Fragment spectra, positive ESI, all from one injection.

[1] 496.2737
> (70.0653, 8) C4H8N+
> (84.0807, 6) C5H10N+
> (86.0964, 100) C5H12N+
> (87.0999, 13)
> (110.0713, 10) C5H8N3+
> (173.1284, 30) C8H17N2O2+
> (201.1235, 24) C9H17N2O3+
> (216.0606, 6)
> (294.7561, 6)
> (352.8976, 6)
Call: Ion formula probably C21H39N5NaO7+. This scan alone may not settle the call. It comes off at 2.8 min.

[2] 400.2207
> (140.0682, 3)
> (142.0627, 13) C8H9NNa+
> (154.0839, 7) C6H13NNaO2+
> (167.0704, 2)
> (188.0680, 21) C9H11NNaO2+
> (269.1262, 3)
> (287.1362, 76) C14H20N2NaO3+
> (288.1398, 3)
> (400.2208, 100) precursor
Call: C20H31N3NaO4+; most likely C20H31N3O4 as [M+Na]+. No structure assigned. Class: Polypeptides. This scan alone may not settle the call. It comes off at 3.2 min.

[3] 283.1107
> (72.0448, 7) C3H6NO+
> (102.0373, 11) C4H8NS+
> (107.0491, 100) C7H7O+
> (108.0524, 35)
> (133.0645, 18) C9H9O+
> (134.0678, 7)
> (136.0758, 26) C8H10NO+
> (146.0680, 10)
> (149.0740, 33) C5H13N2OS+
> (162.0630, 8)
> (164.0707, 7) C9H10NO2+
> (188.0784, 22)
> (206.0812, 63) C11H12NO3+ (C2H7NS lost)
> (264.1095, 20)
Call: C13H19N2O3S+; most likely C13H18N2O3S as [M+H]+. No structure assigned. This scan alone may not settle the call. It comes off at 3.2 min.
Chance of each structure for C13H18N2O3S [M+H]+: 0.11 O=C(CCN=C(O)Cc1ccc(O)cc1)NCCS (in silico); 0.89 not listed

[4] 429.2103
> (70.0654, 2)
> (86.0963, 4)
> (98.0210, 2)
> (198.0524, 14) C10H9NNaO2+
> (241.0956, 3)
> (259.1052, 2)
> (273.1241, 6)
> (274.1268, 2)
> (316.1266, 100) C14H19N3NaO4+
> (317.1305, 3)
> (411.2369, 2)
> (429.2093, 80) precursor
Call: C20H30N4NaO5+; most likely C20H30N4O5 as [M+Na]+. No structure assigned. It comes off at 3.1 min.
Chance of each structure for C20H30N4O5 [M+Na]+: 0.07 CC(C)CC(NC(=O)CNC(=O)C(Cc1ccccc1)NC(=O)C(C)N)C(=O)O (in silico); 0.06 CCC(C)C(NC(=O)CNC(=O)C(Cc1ccccc1)NC(=O)C(C)N)C(=O)O (in silico); 0.87 not listed

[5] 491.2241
> (70.0655, 100) C4H8N+
> (72.0810, 10) C4H10N+
> (84.0445, 10) C4H6NO+
> (84.0808, 11) C5H10N+
> (86.0966, 16) C5H12N+
> (113.1517, 7)
> (120.0810, 8) C8H10N+
> (129.1026, 8) C6H13N2O+
> (195.0383, 8)
> (212.0656, 8)
> (260.9989, 7)
> (263.1386, 77) C14H19N2O3+
> (328.8340, 8)
> (453.0083, 8)
Call: C22H31N6O7+; most likely C22H30N6O7 as [M+H]+. No structure assigned. Class: Polypeptides. It comes off at 2.4 min.
Chance of each structure for C22H30N6O7 [M+H]+: 0.21 NC(=O)CC(N)C(=O)NC(CC(N)=O)C(=O)N1CCCC1C(=O)NC(Cc1ccccc1)C(=O)O (in silico); 0.79 not listed

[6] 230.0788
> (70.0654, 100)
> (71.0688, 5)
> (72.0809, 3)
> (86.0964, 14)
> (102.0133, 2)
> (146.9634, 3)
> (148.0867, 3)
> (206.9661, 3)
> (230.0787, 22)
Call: Low-mass fragments fit 86.0964 C5H12N+, 70.0654 C4H8N+. Often a marker: 70.0654 (proline immonium); isomers are possible. Ranked ion formulas (unconfirmed): C6H17NO6P+ (score 0.13, explains 64%). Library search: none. It comes off at 2.9 min.

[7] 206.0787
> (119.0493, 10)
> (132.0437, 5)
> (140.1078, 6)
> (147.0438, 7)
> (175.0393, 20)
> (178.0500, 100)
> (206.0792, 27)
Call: Composition C9H13NNaO3+; not identified further. Another ion of the same compound would help confirm this. Some main peaks are unassigned, so the spectrum may be mixed. It comes off at 2.4 min.

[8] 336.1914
> (86.0966, 19) C5H12N+
> (120.0808, 100) C8H10N+
> (121.0846, 4)
> (132.1018, 10) C6H14NO2+
> (143.1181, 12) C7H15N2O+
> (177.1021, 11) C10H13N2O+
> (189.1232, 13) C8H17N2O3+
> (205.0972, 13) C11H13N2O2+
Call: [M+H]+ of C17H25N3O4; a weak lead is Gly-Leu-Phe, CC(C)CC(NC(=O)CN)C(=O)NC(Cc1ccccc1)C(=O)O or something close to it. It comes off at 3.0 min.
Chance of each structure for C17H25N3O4 [M+H]+: 0.29 Gly-Leu-Phe, CC(C)CC(NC(=O)CN)C(=O)NC(Cc1ccccc1)C(=O)O; 0.05 Gly-Phe-Leu, CC(C)CC(NC(=O)C(Cc1ccccc1)NC(=O)CN)C(=O)O; 0.05 Gly-Phe-Ile, CCC(C)C(NC(=O)C(Cc1ccccc1)NC(=O)CN)C(=O)O; 0.05 Gly-Ile-Phe, CCC(C)C(NC(=O)CN)C(=O)NC(Cc1ccccc1)C(=O)O; 0.56 not listed

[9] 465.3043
> (72.0811, 11) C4H10N+
> (86.0965, 11) C5H12N+
> (93.9127, 5)
> (120.0807, 8) C8H10N+
> (140.0681, 11) C5H11NNaO2+
> (253.1302, 6)
> (253.1527, 49) C11H22N2NaO3+
> (352.2214, 82) C16H31N3NaO4+
> (406.7173, 5)
> (423.3516, 6)
> (425.9373, 6)
> (465.3044, 100) precursor
Call: Ion formula probably C22H42N4NaO5+. It comes off at 3.3 min.

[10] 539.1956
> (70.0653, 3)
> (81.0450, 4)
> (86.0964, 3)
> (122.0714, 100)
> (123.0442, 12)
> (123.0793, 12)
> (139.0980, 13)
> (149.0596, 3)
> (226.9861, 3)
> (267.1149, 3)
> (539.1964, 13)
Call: Low-mass fragments fit 139.0980 C6H11N4+, 123.0442 C7H7O2+, 122.0714 C6H8N3+. Ranked ion formulas (unconfirmed): C18H36KN4O12+ (score 0.13, explains 100%). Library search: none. It comes off at 2.9 min.

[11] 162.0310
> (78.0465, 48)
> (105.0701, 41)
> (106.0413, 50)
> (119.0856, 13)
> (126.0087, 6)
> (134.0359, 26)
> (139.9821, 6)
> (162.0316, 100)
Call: Losses from the precursor: CO to 134.0359. No formula scored well. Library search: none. It comes off at 3.1 min.

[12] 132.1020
> (69.0703, 6) C5H9+ (CH5NO2 lost)
> (72.9374, 33)
> (74.0239, 6) C2H4NO2+ (C4H10 lost)
> (86.0060, 3)
> (86.0602, 11) C4H8NO+ (C2H6O lost)
> (86.0965, 100) C5H12N+ (CH2O2 lost)
> (90.9033, 8)
> (90.9478, 18)
> (105.0698, 7)
> (108.9582, 3)
> (113.9636, 22)
Call: [M+H]+ of C6H13NO2; a weak lead is Isoleucine, CCC(C)C(N)C(=O)O or something close to it. Class: Carboxylic acids and derivatives. This scan alone may not settle the call. It comes off at 2.2 min.
Chance of each structure for C6H13NO2 [M+H]+: 0.58 Isoleucine, CCC(C)C(N)C(=O)O; 0.06 Leucine, CC(C)CC(N)C(=O)O; 0.36 not listed

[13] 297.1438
> (79.8934, 13)
> (84.0810, 28) C5H10N+
> (103.8554, 13)
> (149.0608, 16)
> (150.0915, 19) C9H12NO+
> (165.8815, 16)
> (192.1023, 100) C11H14NO2+
> (237.1236, 22) C12H17N2O3+ (C2H4O2 lost)
> (255.1335, 33) C12H19N2O4+ (C2H2O lost)
Call: C14H21N2O5+; most likely C14H20N2O5 as [M+H]+. No structure assigned. Class: Carboxylic acids and derivatives. It comes off at 3.2 min.

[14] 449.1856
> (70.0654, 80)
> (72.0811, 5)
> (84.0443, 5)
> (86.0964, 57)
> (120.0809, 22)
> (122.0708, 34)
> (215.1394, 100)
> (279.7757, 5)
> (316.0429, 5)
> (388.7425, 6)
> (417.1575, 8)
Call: Low-mass fragments fit 122.0708 C6H8N3+, 120.0809 C8H10N+, 86.0964 C5H12N+, 72.0811 C4H10N+, 70.0654 C4H8N+. Often a marker: 120.0809 (phenylalanine immonium), 86.0964 (leucine or isoleucine immonium), 70.0654 (proline immonium); isomers are possible. No formula scored well. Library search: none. It comes off at 2.6 min.

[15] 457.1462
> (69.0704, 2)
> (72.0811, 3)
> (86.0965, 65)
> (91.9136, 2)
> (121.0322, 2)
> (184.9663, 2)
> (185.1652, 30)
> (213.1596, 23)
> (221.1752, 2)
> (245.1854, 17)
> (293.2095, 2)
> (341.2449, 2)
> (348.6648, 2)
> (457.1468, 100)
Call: Low-mass fragments fit 86.0965 C5H12N+, 72.0811 C4H10N+. Often a marker: 86.0965 (leucine or isoleucine immonium); isomers are possible. Ranked ion formulas (unconfirmed): C19H25N2O11+ (score 0.09, explains 75%). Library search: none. It comes off at 3.4 min.

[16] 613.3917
> (70.0654, 22) C4H8N+
> (86.0965, 13) C5H12N+
> (136.0757, 3)
> (157.1335, 7) C8H17N2O+
> (187.1440, 36) C9H19N2O2+
> (215.1391, 100) C10H19N2O3+
> (216.1427, 4)
> (286.1758, 42) C13H24N3O4+
> (371.2669, 6)
> (399.2600, 5) C19H35N4O5+
Call: [M+H]+ of C29H52N6O8; a weak lead is CCC(C)C(NC(=O)C(N)C(C)O)C(=O)NC(CC(C)C)C(=O)NC(C)C(=O)N1CCCC1C(=O)NC(C(=O)O)C(C)C or something close to it. It comes off at 3.4 min.

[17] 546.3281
> (70.0654, 43) C4H8N+
> (72.0811, 6) C4H10N+
> (86.0965, 23) C5H12N+
> (120.0807, 23) C8H10N+
> (187.1078, 100) C8H15N2O3+
> (188.1114, 3)
> (219.1493, 26) C13H19N2O+
> (247.1443, 21) C14H19N2O2+
> (300.1937, 5)
Call: C28H44N5O6+; most likely C28H43N5O6 as [M+H]+. No structure assigned. Class: Polypeptides. It comes off at 3.2 min.

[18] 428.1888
> (70.0655, 30) C4H8N+
> (72.0812, 8) C4H10N+
> (84.0447, 5) C4H6NO+
> (84.0807, 10) C5H10N+
> (86.0965, 21) C5H12N+
> (92.0657, 4)
> (116.0701, 5) C5H10NO2+
> (128.8682, 5)
> (129.1019, 6)
> (154.0283, 5)
> (203.0526, 10) C6H12NaO6+
> (248.1256, 100) C12H19NNaO3+
> (250.1413, 10) C12H21NNaO3+
> (428.1855, 39) precursor
Call: C18H31NNaO9+; most likely C18H31NO9 as [M+Na]+. No structure assigned. It comes off at 2.6 min.

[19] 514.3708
> (70.0654, 38) C4H8N+
> (84.0810, 10) C5H10N+
> (86.0966, 100) C5H12N+
> (91.9117, 6)
> (110.0708, 7) C5H8N3+
> (115.0868, 6) C5H11N2O+
> (120.0804, 9) C8H10N+
> (225.1705, 10) C11H21N4O+
> (253.1655, 43) C12H21N4O2+
> (401.2856, 6) C18H37N6O4+
> (418.7097, 6)
> (428.3463, 5)
> (504.2368, 6)
> (514.3720, 73) precursor
Call: C24H48N7O5+; most likely C24H47N7O5 as [M+H]+. No structure assigned. It comes off at 3.0 min.

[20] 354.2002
> (70.0654, 11) C4H8N+
> (72.0815, 6) C4H10N+
> (84.0805, 6) C5H10N+
> (86.0965, 31) C5H12N+
> (110.0714, 14) C5H8N3+
> (120.0811, 8) C8H10N+
> (128.0321, 11) C3H7NNaO3+
> (152.0708, 7) C8H10NO2+
> (154.8009, 5)
> (196.1438, 24) C10H18N3O+
> (197.1295, 6)
> (241.1156, 61) C9H18N2NaO4+
> (251.1518, 7) C14H21NO3+•
> (354.2011, 100) precursor
Call: C15H29N3NaO5+; most likely C15H29N3O5 as [M+Na]+. No structure assigned. It comes off at 2.7 min.

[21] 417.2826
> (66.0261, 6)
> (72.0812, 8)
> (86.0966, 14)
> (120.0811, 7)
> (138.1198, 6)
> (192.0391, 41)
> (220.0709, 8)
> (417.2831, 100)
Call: Low-mass fragments fit 120.0811 C8H10N+, 86.0966 C5H12N+, 72.0812 C4H10N+. Often a marker: 120.0811 (phenylalanine immonium), 86.0966 (leucine or isoleucine immonium); isomers are possible. No formula scored well. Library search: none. It comes off at 3.2 min.

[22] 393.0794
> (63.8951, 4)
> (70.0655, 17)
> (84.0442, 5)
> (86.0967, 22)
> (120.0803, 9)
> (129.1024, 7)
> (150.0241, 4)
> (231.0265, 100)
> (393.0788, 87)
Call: Losses from the precursor: C6H10O5 to 231.0265. Low-mass fragments fit 129.1024 C6H13N2O+, 120.0803 C8H10N+, 86.0967 C5H12N+, 70.0655 C4H8N+. Often a marker: 86.0967 (leucine or isoleucine immonium), 70.0655 (proline immonium); isomers are possible. Ranked ion formulas (unconfirmed): C15H17N6O3S2+ (score 0.10, explains 93%); C23H13N4OS+ (score 0.08, explains 93%). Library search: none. It comes off at 2.3 min.

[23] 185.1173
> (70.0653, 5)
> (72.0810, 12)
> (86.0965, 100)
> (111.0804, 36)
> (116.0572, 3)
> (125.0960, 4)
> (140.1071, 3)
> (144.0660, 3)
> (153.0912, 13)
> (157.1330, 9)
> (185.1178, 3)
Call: Losses from the precursor: CH4O to 153.0912. Low-mass fragments fit 111.0804 C7H11O+. No formula scored well. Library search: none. It comes off at 2.2 min.

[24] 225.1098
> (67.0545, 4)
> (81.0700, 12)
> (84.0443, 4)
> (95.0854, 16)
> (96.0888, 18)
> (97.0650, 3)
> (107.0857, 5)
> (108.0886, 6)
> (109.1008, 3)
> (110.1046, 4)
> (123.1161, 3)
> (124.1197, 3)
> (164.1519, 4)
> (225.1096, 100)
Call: Ion formula probably C10H18NaO4+. It comes off at 2.6 min.

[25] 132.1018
> (69.0701, 5) C5H9+ (CH5NO2 lost)
> (72.0810, 19) C4H10N+ (C2H4O2 lost)
> (72.9374, 19)
> (86.0600, 4)
> (86.0965, 100) C5H12N+ (CH2O2 lost)
> (90.9032, 2)
> (90.9477, 8)
> (91.0543, 5)
> (105.0698, 14)
> (113.9636, 11)
Call: [M+H]+ of C6H13NO2; a weak lead is Isoleucine, CCC(C)C(N)C(=O)O or something close to it. Class: Carboxylic acids and derivatives. This scan alone may not settle the call. It comes off at 2.9 min.
Chance of each structure for C6H13NO2 [M+H]+: 0.58 Isoleucine, CCC(C)C(N)C(=O)O; 0.06 Leucine, CC(C)CC(N)C(=O)O; 0.36 not listed

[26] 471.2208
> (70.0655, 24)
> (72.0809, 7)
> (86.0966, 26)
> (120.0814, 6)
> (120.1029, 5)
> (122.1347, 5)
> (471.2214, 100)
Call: Low-mass fragments fit 120.0814 C8H10N+, 86.0966 C5H12N+, 72.0809 C4H10N+, 70.0655 C4H8N+. Often a marker: 120.0814 (phenylalanine immonium), 86.0966 (leucine or isoleucine immonium), 70.0655 (proline immonium); isomers are possible. Ranked ion formulas (unconfirmed): C28H31N4OS+ (score 0.13, explains 78%). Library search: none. It comes off at 2.9 min.

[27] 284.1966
> (55.0547, 4)
> (72.0811, 57) C4H10N+
> (86.0965, 57) C5H12N+
> (157.1336, 100) C8H17N2O+
> (158.1373, 4)
> (185.1284, 40) C9H17N2O2+ (C5H9NO lost)
Call: C14H26N3O3+; most likely C14H25N3O3 as [M+H]+. No structure assigned. This scan alone may not settle the call. It comes off at 3.0 min.

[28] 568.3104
> (70.0655, 7) C4H8N+
> (72.0808, 6) C4H10N+
> (84.0807, 5) C5H10N+
> (86.0965, 20) C5H12N+
> (120.0809, 9) C8H10N+
> (129.1018, 5) C6H13N2O+
> (138.0528, 5) C5H9NNaO2+
> (142.0630, 16) C8H9NNa+
> (268.1409, 7)
> (287.1352, 7) C11H19N4O5+
> (354.2140, 17)
> (400.2206, 26)
> (497.2749, 33)
> (568.3114, 100) precursor
Call: Ion formula probably C28H43N5NaO6+. It comes off at 3.2 min.

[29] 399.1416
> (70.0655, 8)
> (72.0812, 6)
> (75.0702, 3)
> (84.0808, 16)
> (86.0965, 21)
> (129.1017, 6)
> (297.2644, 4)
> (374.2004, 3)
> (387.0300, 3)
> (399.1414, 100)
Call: Low-mass fragments fit 86.0965 C5H12N+, 84.0808 C5H10N+, 72.0812 C4H10N+, 70.0655 C4H8N+. Often a marker: 86.0965 (leucine or isoleucine immonium), 84.0808 (lysine or pipecolate immonium), 70.0655 (proline immonium); isomers are possible. No formula scored well. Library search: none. It comes off at 2.6 min.

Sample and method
Sample origin: Mus musculus
Mass spectrometer: Q Exactive
Preparation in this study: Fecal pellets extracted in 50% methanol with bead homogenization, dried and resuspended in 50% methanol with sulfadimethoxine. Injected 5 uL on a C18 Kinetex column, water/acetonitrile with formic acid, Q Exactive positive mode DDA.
This injection: setting: chronic disruption of rhythms; method: C18 reverse phase, positive mode, Q Exactive; strain: C57BL/6N; latitude and longitude as deposited: 40.10 N, 107.25 W; treatment: heat-killed Mycobacterium vaccae immunization (vs vehicle); social defeat: SHC; material: feces; time: day 62
Title: ONR Primary - Stool
MassIVE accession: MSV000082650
